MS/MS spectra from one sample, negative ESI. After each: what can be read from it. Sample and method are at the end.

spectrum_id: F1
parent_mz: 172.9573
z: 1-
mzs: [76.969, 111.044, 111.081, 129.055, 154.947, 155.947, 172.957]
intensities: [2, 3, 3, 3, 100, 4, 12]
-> Ranked ion formulas (unconfirmed): C7H3Cl2O-, score 0.83. Top candidate: [M-H]- of C7H4Cl2O. Mass differences fit H2O to 154.947. tR 8.5 min. Energy setting: 35.

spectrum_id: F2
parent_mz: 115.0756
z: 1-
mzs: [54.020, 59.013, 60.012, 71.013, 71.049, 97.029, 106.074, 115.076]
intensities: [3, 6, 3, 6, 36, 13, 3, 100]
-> Mass differences fit C4H8 to 59.013. Fragments with one fitting formula: 71.013 C3H3O2-, 59.013 C2H3O2-. tR 8.7 min. Energy setting: 35.

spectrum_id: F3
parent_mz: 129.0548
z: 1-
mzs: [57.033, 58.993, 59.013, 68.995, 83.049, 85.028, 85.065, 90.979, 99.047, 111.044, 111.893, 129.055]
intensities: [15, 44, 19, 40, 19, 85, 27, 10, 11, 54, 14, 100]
assignment: ["C3H5O-", null, "C2H3O2-", null, "C5H7O-", "C4H5O2-", "C5H9O-", null, "C5H7O2-", "C6H7O2-", null, "precursor"]
-> Best ion formula, uncertain: C6H9O3-. The spectrum may be mixed. tR 8.7 min. Energy setting: 35.

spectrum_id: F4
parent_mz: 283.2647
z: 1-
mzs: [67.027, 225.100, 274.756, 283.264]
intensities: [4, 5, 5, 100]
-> Best ion formula, uncertain: C18H35O2-. tR 8.7 min. Energy setting: 35.

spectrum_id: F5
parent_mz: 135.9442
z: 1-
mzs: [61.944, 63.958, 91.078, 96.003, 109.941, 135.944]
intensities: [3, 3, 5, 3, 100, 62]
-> Likely inorganic or metal-containing ion. tR 8.7 min. Energy setting: 35.

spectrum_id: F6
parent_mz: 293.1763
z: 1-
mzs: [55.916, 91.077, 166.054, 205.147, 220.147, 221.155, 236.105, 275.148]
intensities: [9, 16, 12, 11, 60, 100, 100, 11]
assignment: [null, "C4H11O2-", null, "C10H21O4-", null, "C14H21O2-", null, null]
-> Tentatively CC(C)(C)C1=CC(O)(CCC(=O)O)C=C(C(C)(C)C)C1=O or a related isomer (C17H26O4, [M-H]-). tR 8.7 min. Energy setting: 35.
Possible structures for C17H26O4 [M-H]- (probability): CC(C)(C)C1=CC(O)(CCC(=O)O)C=C(C(C)(C)C)C1=O: 33%; 2-(3,5-ditert-butyl-4-hydroxyphenoxy)propanoic acid, CC(Oc1cc(C(C)(C)C)c(O)c(C(C)(C)C)c1)C(=O)O: 10%; something else: 57%

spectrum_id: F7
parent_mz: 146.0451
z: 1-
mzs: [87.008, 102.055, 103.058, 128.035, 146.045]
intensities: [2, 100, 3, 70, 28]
assignment: [null, "C4H8NO2-", null, "C5H6NO3-", "precursor"]
-> Tentatively glutamic acid, NC(CCC(=O)O)C(=O)O (C5H9NO4, [M-H]-). tR 8.7 min. Energy setting: 35.
Possible structures for C5H9NO4 [M-H]- (probability): glutamic acid, NC(CCC(=O)O)C(=O)O: 64%; something else: 36%

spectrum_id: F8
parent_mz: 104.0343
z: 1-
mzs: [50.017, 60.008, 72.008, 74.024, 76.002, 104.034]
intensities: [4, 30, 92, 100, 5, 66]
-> Ranked ion formulas (unconfirmed): C3H6NO3-, score 0.63. Top candidate: [M-H]- of C3H7NO3. Assuming C3H6NO3-: fragments: 74.024 C2H4NO2-, 72.008 C2H2NO2-, 60.008 CH2NO2-. Mass differences fit CH2O to 74.024, CH4O to 72.008. tR 8.8 min. Energy setting: 35.

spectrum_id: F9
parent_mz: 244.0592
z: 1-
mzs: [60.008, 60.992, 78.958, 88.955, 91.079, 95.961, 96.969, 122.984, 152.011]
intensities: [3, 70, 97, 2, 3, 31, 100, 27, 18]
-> Ranked ion formulas (unconfirmed): C6H15NO7P-, score 0.77. Assuming C6H15NO7P-: fragment formulas: 122.984 C2H4O4P-, 96.969 H2O4P-, 78.958 O3P-, 60.992 CHO3-. tR 8.8 min. Energy setting: 35.

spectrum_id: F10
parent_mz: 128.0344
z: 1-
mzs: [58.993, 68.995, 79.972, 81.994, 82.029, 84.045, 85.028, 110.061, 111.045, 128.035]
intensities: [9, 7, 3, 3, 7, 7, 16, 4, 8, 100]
assignment: [null, null, null, "C3NO2-", "C4H4NO-", "C4H6NO-", "C4H5O2-", null, null, "precursor"]
-> Best ion formula, uncertain: C5H6NO3-. This ion alone may not settle the call. tR 8.9 min. Energy setting: 35.

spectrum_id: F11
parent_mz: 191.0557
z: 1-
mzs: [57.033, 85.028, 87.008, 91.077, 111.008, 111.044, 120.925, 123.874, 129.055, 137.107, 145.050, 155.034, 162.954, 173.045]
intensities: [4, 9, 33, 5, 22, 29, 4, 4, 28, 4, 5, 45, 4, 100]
assignment: [null, "C4H5O2-", "C3H3O3-", "C4H11O2-", "C5H3O3-", "C6H7O2-", null, null, "C6H9O3-", null, "C6H9O4-", "C7H7O4-", null, "C7H9O5-"]
-> Best ion formula, uncertain: C7H11O6-. tR 8.9 min. Energy setting: 35.

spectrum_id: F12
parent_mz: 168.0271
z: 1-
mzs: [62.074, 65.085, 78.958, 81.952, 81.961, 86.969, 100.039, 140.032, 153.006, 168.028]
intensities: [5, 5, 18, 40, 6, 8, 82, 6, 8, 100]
assignment: [null, null, null, null, null, "NaO4-", null, "C4H7NNaO3-", null, "precursor"]
-> Likely glutamic acid, NC(CCC(=O)O)C(=O)O (C5H9NO4, [M+Na-2H]-). Class: Carboxylic acids and derivatives. This ion alone may not settle the call. tR 8.9 min. Energy setting: 35.

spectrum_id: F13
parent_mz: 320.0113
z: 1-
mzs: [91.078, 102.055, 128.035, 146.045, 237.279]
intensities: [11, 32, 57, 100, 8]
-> Fragments with one fitting formula: 102.055 C4H8NO2-, 91.078 C4H11O2-. tR 8.9 min. Energy setting: 35.

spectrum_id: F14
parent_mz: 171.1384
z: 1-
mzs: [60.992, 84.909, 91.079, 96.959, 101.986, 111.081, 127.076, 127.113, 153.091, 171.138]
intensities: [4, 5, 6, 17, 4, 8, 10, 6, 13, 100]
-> Best ion formula, uncertain: C10H19O2-. The spectrum may be mixed. tR 9.0 min. Energy setting: 35.

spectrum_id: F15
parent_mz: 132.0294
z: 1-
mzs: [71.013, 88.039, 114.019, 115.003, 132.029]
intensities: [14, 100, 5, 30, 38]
assignment: ["C3H3O2-", "C3H6NO2-", "C4H4NO3-", "C4H3O4-", "precursor"]
-> Likely Aspartic acid, NC(CC(=O)O)C(=O)O or a close isomer (C4H7NO4, [M-H]-). tR 9.0 min. Energy setting: 35.
Possible structures for C4H7NO4 [M-H]- (probability): Aspartic acid, NC(CC(=O)O)C(=O)O: 41%; something else: 59%

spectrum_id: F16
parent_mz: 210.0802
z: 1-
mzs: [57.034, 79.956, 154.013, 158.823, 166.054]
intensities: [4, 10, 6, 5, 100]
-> Ranked ion formulas (unconfirmed): C7H16NO4S-, score 0.50. tR 9.0 min. Energy setting: 35.

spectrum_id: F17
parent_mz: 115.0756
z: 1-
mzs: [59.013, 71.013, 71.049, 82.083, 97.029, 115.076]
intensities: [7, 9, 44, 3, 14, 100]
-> Mass differences fit C4H8 to 59.013. Fragments with one fitting formula: 71.013 C3H3O2-, 59.013 C2H3O2-. tR 9.1 min. Energy setting: 35.

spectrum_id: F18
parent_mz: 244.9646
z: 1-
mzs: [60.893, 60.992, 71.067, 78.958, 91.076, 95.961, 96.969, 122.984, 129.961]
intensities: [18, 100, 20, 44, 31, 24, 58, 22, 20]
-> Likely inorganic or metal-containing ion. tR 9.1 min. Energy setting: 35.

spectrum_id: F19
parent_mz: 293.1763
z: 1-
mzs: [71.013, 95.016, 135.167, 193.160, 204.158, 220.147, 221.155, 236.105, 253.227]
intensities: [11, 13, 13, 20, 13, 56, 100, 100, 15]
assignment: ["C3H3O2-", "C5H3O2-", null, "C13H21O-", null, null, "C14H21O2-", null, null]
-> Tentatively CC(C)(C)C1=CC(O)(CCC(=O)O)C=C(C(C)(C)C)C1=O or a related isomer (C17H26O4, [M-H]-). tR 9.1 min. Energy setting: 35.
Possible structures for C17H26O4 [M-H]- (probability): CC(C)(C)C1=CC(O)(CCC(=O)O)C=C(C(C)(C)C)C1=O: 33%; 2-(3,5-ditert-butyl-4-hydroxyphenoxy)propanoic acid, CC(Oc1cc(C(C)(C)C)c(O)c(C(C)(C)C)c1)C(=O)O: 10%; something else: 57%

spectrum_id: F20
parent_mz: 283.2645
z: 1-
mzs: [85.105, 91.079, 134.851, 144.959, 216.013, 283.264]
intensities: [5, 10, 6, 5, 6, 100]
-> Best ion formula, uncertain: C18H35O2-. tR 9.1 min. Energy setting: 35.

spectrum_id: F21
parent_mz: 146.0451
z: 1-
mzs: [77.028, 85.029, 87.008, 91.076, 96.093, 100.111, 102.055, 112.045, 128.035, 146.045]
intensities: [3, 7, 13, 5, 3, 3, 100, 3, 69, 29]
assignment: [null, "C4H5O2-", "C3H3O3-", null, null, null, "C4H8NO2-", null, "C5H6NO3-", "precursor"]
-> Tentatively glutamic acid, NC(CCC(=O)O)C(=O)O (C5H9NO4, [M-H]-). tR 9.1 min. Energy setting: 35.
Possible structures for C5H9NO4 [M-H]- (probability): glutamic acid, NC(CCC(=O)O)C(=O)O: 63%; something else: 37%

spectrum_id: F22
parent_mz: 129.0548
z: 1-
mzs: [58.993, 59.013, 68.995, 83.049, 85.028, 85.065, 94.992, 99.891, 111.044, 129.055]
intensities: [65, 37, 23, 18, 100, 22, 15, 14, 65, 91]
assignment: [null, "C2H3O2-", null, "C5H7O-", "C4H5O2-", "C5H9O-", null, null, "C6H7O2-", "precursor"]
-> Best ion formula, uncertain: C6H9O3-. The spectrum may be mixed. tR 9.2 min. Energy setting: 35.

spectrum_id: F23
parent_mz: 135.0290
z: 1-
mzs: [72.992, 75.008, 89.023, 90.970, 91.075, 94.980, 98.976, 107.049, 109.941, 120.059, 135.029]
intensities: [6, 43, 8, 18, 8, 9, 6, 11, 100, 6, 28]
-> Best ion formula, uncertain: C4H7O5-. The call may need more than this one scan. Much of the strong signal is not assigned to this ion. tR 9.2 min. Energy setting: 35.

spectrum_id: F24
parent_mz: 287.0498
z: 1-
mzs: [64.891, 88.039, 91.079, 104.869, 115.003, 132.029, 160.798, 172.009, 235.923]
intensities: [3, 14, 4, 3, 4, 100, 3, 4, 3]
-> Ranked ion formulas (unconfirmed): C10H11N2O8-, score 0.24. Fragments with one fitting formula: 88.039 C3H6NO2-. tR 9.2 min. Energy setting: 35.

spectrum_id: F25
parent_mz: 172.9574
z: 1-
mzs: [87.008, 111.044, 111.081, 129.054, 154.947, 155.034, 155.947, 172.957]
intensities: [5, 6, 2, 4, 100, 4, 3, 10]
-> Likely inorganic or metal-containing ion. tR 9.2 min. Energy setting: 35.

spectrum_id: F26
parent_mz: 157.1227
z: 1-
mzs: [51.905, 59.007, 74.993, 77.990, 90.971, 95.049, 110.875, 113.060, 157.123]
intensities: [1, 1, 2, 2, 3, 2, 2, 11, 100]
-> Ranked ion formulas (unconfirmed): C9H17O2-, score 0.56. Top candidate: [M-H]- of C9H18O2. Assuming C9H17O2-: fragment formulas: 113.060 C6H9O2-, 95.049 C6H7O-. tR 9.3 min. Energy setting: 35.

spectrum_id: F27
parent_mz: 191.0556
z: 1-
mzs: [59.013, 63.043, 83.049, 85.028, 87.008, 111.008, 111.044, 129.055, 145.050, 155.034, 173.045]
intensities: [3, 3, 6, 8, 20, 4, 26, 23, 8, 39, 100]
assignment: [null, null, "C5H7O-", "C4H5O2-", "C3H3O3-", null, "C6H7O2-", "C6H9O3-", "C6H9O4-", "C7H7O4-", "C7H9O5-"]
-> Best ion formula, uncertain: C7H11O6-. tR 9.3 min. Energy setting: 35.

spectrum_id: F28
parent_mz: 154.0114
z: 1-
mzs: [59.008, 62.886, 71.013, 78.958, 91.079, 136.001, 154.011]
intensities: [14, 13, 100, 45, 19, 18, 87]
assignment: [null, null, null, null, null, "C4H3NNaO3-", "precursor"]
-> Likely Aspartic acid, NC(CC(=O)O)C(=O)O or a close isomer (C4H7NO4, [M+Na-2H]-). This ion alone may not settle the call. tR 9.3 min. Energy setting: 35.

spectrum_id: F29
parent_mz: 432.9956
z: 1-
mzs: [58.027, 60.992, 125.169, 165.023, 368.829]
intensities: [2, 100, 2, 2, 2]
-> Ranked ion formulas (unconfirmed): C12H11N4O10P2-, score 0.11. tR 9.3 min. Energy setting: 35.

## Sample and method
Sample origin: Mus musculus
MS platform: Thermo Q Exactive Orbitrap
Run details: treatment: IL-2 and IL-15 stimulation; material: primary NK cells from spleen
Data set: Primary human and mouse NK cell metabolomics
